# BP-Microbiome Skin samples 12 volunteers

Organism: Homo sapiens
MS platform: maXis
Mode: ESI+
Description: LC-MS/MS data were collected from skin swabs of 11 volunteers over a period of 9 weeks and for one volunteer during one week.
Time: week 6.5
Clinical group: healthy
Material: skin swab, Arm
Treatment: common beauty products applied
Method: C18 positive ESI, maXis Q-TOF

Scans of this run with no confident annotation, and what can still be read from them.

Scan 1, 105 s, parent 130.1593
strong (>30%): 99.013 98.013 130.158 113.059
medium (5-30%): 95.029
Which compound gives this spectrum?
Best ion formula, uncertain: C8H20N+. Some main peaks are unassigned, so the spectrum may be mixed.

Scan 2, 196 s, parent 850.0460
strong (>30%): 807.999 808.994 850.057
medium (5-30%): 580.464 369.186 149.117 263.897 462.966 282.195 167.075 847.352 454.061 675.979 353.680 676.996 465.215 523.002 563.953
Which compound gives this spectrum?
Precursor loses C3H6 to 807.999. Small ions: 149.117 C7H17O3+. Formula: undetermined. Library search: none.

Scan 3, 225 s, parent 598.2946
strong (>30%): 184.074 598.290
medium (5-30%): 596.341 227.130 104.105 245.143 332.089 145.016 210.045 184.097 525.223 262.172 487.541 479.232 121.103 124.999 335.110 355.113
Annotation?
Small ions: 121.103 C9H13+, 104.105 C5H14NO+. Formula: undetermined. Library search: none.
